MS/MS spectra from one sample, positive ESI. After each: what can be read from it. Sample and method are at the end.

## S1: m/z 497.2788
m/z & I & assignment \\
89.0629 & 57 &  \\
109.1019 & 52 &  \\
133.0864 & 51 &  \\
147.1197 & 51 &  \\
191.1840 & 67 &  \\
202.0906 & 80 &  \\
293.1430 & 76 &  \\
294.1430 & 59 &  \\
295.1581 & 90 & C16H23O5+ \\
367.1407 & 278 & C16H24NaO8+ \\
367.2136 & 148 &  \\
368.1407 & 60 &  \\
385.1503 & 94 & C16H26NaO9+ \\
395.2109 & 278 & C21H31O7+ \\
396.2142 & 106 &  \\
409.3124 & 60 &  \\
423.2061 & 166 &  \\
441.2161 & 1368 & C20H34NaO9+ \\
442.2189 & 331 &  \\
443.2226 & 75 &  \\
495.3200 & 52 &  \\
495.3585 & 61 &  \\
497.2790 & 10000 & precursor \\
Tentative composition C24H42NaO9+. This scan alone may not settle the call. (p = 0.68). RT = 7.7 min

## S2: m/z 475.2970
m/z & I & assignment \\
113.0247 & 578 & C5H5O3+ \\
123.0087 & 2676 &  \\
141.0206 & 7310 & C6H5O4+ \\
142.0250 & 947 &  \\
143.0332 & 502 & C6H7O4+ \\
159.0311 & 6523 & C6H7O5+ \\
160.0354 & 507 &  \\
169.0154 & 10000 & C7H5O5+ \\
170.0178 & 900 &  \\
187.0259 & 9771 & C7H7O6+ \\
188.0310 & 985 &  \\
197.0099 & 630 & C8H5O6+ \\
197.0820 & 1246 & C10H13O4+ \\
215.0223 & 2416 &  \\
225.0785 & 654 & C11H13O5+ \\
243.0894 & 388 &  \\
271.0831 & 545 &  \\
457.3333 & 431 &  \\
472.3412 & 971 &  \\
473.2556 & 564 &  \\
473.3380 & 1009 &  \\
473.3772 & 426 &  \\
Ion C24H43O9+, likely [M+H]+ of C24H42O9; structure open. This scan alone may not settle the call. (p = 0.76). RT = 7.7 min

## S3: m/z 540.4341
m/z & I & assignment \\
102.0933 & 805 & C5H12NO+ \\
123.1186 & 1731 & C9H15+ \\
283.2668 & 2817 & C18H35O2+ \\
284.2697 & 558 &  \\
300.2943 & 340 &  \\
340.3257 & 10000 & C21H42NO2+ \\
341.3282 & 2465 &  \\
366.3407 & 585 & C23H44NO2+ \\
540.4330 & 2708 & precursor \\
Ion C31H58NO6+, likely [M+H]+ of C31H57NO6; structure open. Class: Fatty Acyls. (p = 0.81). RT = 7.8 min.
Possible structures for C31H57NO6 [M+H]+ (probability): 23% CCCCCCCCCCCCCCCC(=O)OCCN1C(C)(C)CC(OC(=O)CCC(=O)O)CC1(C)C (in silico) | 77% something else

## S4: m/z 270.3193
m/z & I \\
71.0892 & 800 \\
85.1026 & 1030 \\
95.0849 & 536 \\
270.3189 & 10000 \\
The ion is C18H40N+. This scan alone may not settle the call. RT = 7.8 min

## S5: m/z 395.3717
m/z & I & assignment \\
81.0714 & 2279 & C6H9+ \\
91.0541 & 847 & C7H7+ \\
93.0716 & 1298 & C7H9+ \\
95.0868 & 2664 & C7H11+ \\
98.9873 & 872 &  \\
105.0719 & 2054 & C8H9+ \\
107.0868 & 1481 & C8H11+ \\
109.1032 & 1740 & C8H13+ \\
117.0710 & 1231 & C9H9+ \\
119.0853 & 1241 & C9H11+ \\
121.1036 & 1071 &  \\
123.1187 & 1324 & C9H15+ \\
131.0870 & 2522 & C10H11+ \\
133.1031 & 4263 & C10H13+ \\
135.1177 & 1256 & C10H15+ \\
137.1351 & 1010 &  \\
143.0867 & 1119 & C11H11+ \\
145.1033 & 10000 & C11H13+ \\
146.1063 & 1010 &  \\
147.1179 & 5322 & C11H15+ \\
149.1354 & 1015 &  \\
157.1032 & 2068 & C12H13+ \\
159.1186 & 8706 & C12H15+ \\
160.1220 & 920 &  \\
161.1342 & 1899 & C12H17+ \\
171.1176 & 989 & C13H15+ \\
173.1343 & 2932 & C13H17+ \\
185.1331 & 1170 & C14H17+ \\
187.1489 & 1033 & C14H19+ \\
199.1500 & 2406 & C15H19+ \\
213.1679 & 1755 &  \\
227.1818 & 1002 & C17H23+ \\
241.1973 & 1122 & C18H25+ \\
255.2125 & 1371 & C19H27+ \\
275.2767 & 1137 & C20H35+ \\
395.3734 & 9146 & precursor \\
Ion C29H47+, likely [M+H-2H2O]+ of C29H50O2; structure open. Class: Steroids and steroid derivatives. (p = 0.90). RT = 7.8 min

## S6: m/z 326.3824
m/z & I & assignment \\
184.2063 & 162 & C12H26N+ \\
186.2240 & 2340 & C12H28N+ \\
187.2278 & 301 &  \\
326.3824 & 10000 & precursor \\
[M]+ of C22H48N; a weak lead is Didecyl-dimethylammonium, CCCCCCCCCC[N+](C)(C)CCCCCCCCCC or something close to it. Class: Organonitrogen compounds. This scan alone may not settle the call. (p = 0.66). RT = 7.9 min.
Possible structures for C22H48N [M]+ (probability): 66% Didecyl-dimethylammonium, CCCCCCCCCC[N+](C)(C)CCCCCCCCCC | 34% something else

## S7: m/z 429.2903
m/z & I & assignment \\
93.0721 & 459 & C7H9+ \\
107.0507 & 626 & C7H7O+ \\
107.0882 & 569 &  \\
109.0299 & 319 &  \\
125.0625 & 751 &  \\
125.0976 & 1931 & C8H13O+ \\
135.0831 & 649 &  \\
151.0771 & 5913 & C9H11O2+ \\
152.0789 & 812 &  \\
153.0911 & 554 & C9H13O2+ \\
161.0627 & 592 &  \\
169.0904 & 444 &  \\
179.0729 & 6362 & C10H11O3+ \\
180.0744 & 649 &  \\
197.0826 & 4197 & C10H13O4+ \\
207.0681 & 1226 & C11H11O4+ \\
207.1412 & 330 &  \\
225.0782 & 10000 & C11H13O5+ \\
226.0812 & 975 &  \\
243.0911 & 341 &  \\
369.3001 & 330 &  \\
427.3097 & 2357 &  \\
427.3415 & 2197 &  \\
Tentative composition C23H41O7+. This scan alone may not settle the call. (p = 0.72). RT = 7.9 min

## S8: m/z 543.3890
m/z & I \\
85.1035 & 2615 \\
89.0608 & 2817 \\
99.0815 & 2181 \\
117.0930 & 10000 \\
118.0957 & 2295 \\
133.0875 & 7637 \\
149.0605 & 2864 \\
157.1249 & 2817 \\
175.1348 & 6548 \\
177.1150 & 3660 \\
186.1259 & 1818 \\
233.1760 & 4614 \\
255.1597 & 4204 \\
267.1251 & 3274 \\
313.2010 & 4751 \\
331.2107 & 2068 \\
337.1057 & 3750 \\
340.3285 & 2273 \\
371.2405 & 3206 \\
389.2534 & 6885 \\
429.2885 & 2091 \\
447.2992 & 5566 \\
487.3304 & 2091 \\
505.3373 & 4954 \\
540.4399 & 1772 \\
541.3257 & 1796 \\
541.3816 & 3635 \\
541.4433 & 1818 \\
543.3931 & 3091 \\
Precursor loses C4H8 to 487.3304. Small ions: 89.0608 C4H9O2+. Often a marker: 89.0608 (polyethylene glycol unit); isomers are possible. RT = 7.9 min

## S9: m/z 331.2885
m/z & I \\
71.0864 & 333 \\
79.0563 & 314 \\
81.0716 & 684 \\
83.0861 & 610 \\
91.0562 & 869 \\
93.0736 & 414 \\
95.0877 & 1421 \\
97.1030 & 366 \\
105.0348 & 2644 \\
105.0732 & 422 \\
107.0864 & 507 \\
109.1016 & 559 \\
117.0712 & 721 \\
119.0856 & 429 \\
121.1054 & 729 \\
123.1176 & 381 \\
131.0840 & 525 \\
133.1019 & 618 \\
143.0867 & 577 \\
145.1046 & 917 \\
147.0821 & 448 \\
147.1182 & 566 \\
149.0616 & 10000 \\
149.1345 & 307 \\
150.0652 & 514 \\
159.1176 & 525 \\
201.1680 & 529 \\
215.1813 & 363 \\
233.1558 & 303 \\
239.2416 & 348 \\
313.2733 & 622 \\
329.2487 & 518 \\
Tentative composition C19H39O4+. This scan alone may not settle the call. Some main peaks are unassigned, so the spectrum may be mixed. RT = 8.0 min

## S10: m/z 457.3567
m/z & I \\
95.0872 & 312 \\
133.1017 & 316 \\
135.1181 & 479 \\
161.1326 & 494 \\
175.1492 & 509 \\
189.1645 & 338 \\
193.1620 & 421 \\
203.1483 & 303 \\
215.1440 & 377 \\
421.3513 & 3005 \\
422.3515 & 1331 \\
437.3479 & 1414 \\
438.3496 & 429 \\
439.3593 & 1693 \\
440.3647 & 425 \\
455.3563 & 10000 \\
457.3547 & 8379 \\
Tentative composition C30H47O3+. What was isolated is the M+2 isotope of that ion. (p = 0.73). RT = 8.1 min

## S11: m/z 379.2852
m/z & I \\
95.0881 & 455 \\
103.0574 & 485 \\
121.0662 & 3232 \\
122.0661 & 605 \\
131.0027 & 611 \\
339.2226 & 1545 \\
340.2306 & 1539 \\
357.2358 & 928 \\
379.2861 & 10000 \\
Tentative composition C23H39O4+. This scan alone may not settle the call. RT = 8.1 min

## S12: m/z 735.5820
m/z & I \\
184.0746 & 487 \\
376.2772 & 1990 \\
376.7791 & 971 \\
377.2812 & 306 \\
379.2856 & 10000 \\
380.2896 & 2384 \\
Tentative composition C42H80NaO8+. This scan alone may not settle the call. (p = 0.74). RT = 8.1 min

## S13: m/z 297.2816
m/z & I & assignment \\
67.0557 & 767 & C5H7+ \\
69.0720 & 3323 & C5H9+ \\
79.0559 & 2744 & C6H7+ \\
81.0712 & 3140 & C6H9+ \\
83.0511 & 585 & C5H7O+ \\
83.0866 & 4958 & C6H11+ \\
84.0905 & 538 &  \\
85.1023 & 488 & C6H13+ \\
91.0562 & 627 & C7H7+ \\
93.0714 & 6147 & C7H9+ \\
95.0866 & 6367 & C7H11+ \\
97.0656 & 3933 & C6H9O+ \\
97.1021 & 5469 & C7H13+ \\
107.0867 & 7500 & C8H11+ \\
109.1025 & 4009 & C8H13+ \\
111.0818 & 2505 & C7H11O+ \\
111.1187 & 1880 & C8H15+ \\
121.1026 & 8833 & C9H13+ \\
122.1071 & 522 &  \\
123.1175 & 1600 & C9H15+ \\
125.0975 & 2363 & C8H13O+ \\
135.1183 & 10000 & C10H15+ \\
136.1207 & 609 &  \\
137.1333 & 518 & C10H17+ \\
139.1134 & 1744 & C9H15O+ \\
149.1336 & 5562 & C11H17+ \\
153.1278 & 1204 & C10H17O+ \\
163.1502 & 2520 & C12H19+ \\
167.1451 & 692 & C11H19O+ \\
177.1649 & 1550 &  \\
181.1611 & 601 & C12H21O+ \\
191.1817 & 1057 &  \\
205.1978 & 629 &  \\
247.2439 & 3877 & C18H31+ \\
248.2483 & 543 &  \\
265.2563 & 1504 & C18H33O+ \\
Probably FA 18:1 methyl ester, C19H36O2, as [M+H]+. (p = 0.74). RT = 8.2 min

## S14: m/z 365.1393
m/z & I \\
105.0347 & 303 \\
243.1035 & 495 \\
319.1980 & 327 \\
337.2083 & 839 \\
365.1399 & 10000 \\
Tentative composition C20H22NaO5+. This scan alone may not settle the call. RT = 8.2 min

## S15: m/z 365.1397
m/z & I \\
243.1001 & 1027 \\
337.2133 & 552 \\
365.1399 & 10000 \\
Ion C20H22NaO5+, likely [M+Na]+ of C20H22O5; structure open. Class: Benzene and substituted derivatives. This scan alone may not settle the call. (p = 0.84). RT = 8.2 min.
Possible structures for C20H22O5 [M+Na]+ (probability): 23% Di(propylene glycol) dibenzoate, CC(COCC(C)OC(=O)c1ccccc1)OC(=O)c1ccccc1 | 16% 2-(2-benzoyloxypropoxy)propyl benzoate, CC(COC(=O)c1ccccc1)OCC(C)OC(=O)c1ccccc1 | 12% 3-(3-benzoyloxypropoxy)propyl benzoate, O=C(OCCCOCCCOC(=O)c1ccccc1)c1ccccc1 | 5% 2-(1-benzoyloxypropan-2-yloxy)propyl benzoate, CC(COC(=O)c1ccccc1)OC(C)COC(=O)c1ccccc1 | 44% something else

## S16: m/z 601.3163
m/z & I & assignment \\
177.0316 & 240 &  \\
179.0697 & 916 &  \\
197.0818 & 93 &  \\
259.0369 & 1157 &  \\
260.0391 & 122 &  \\
315.0999 & 3064 &  \\
316.1032 & 472 &  \\
397.1055 & 135 &  \\
427.1906 & 115 &  \\
443.1852 & 237 & C19H33NaO8P+ \\
445.2000 & 130 &  \\
471.1801 & 912 & C20H33NaO9P+ \\
472.1811 & 217 &  \\
489.1943 & 100 &  \\
499.2480 & 756 &  \\
500.2505 & 228 &  \\
501.2645 & 438 &  \\
527.2435 & 1343 & C24H41NaO9P+ \\
528.2456 & 344 &  \\
545.2548 & 1350 & C24H43NaO10P+ \\
546.2561 & 393 &  \\
601.3177 & 10000 & precursor \\
Ion C28H51NaO10P+, likely [M+Na]+ of C28H51O10P; structure open. This scan alone may not settle the call. (p = 0.77). RT = 8.2 min

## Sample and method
Organism: Homo sapiens
Acquired on: maXis
Preparation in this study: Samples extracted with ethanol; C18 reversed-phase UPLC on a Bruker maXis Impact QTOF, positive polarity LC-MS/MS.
Method: C18 RP-UPLC maXis Impact positive mode
Material: feces
Clinical group: healthy late preterm infant
Tags: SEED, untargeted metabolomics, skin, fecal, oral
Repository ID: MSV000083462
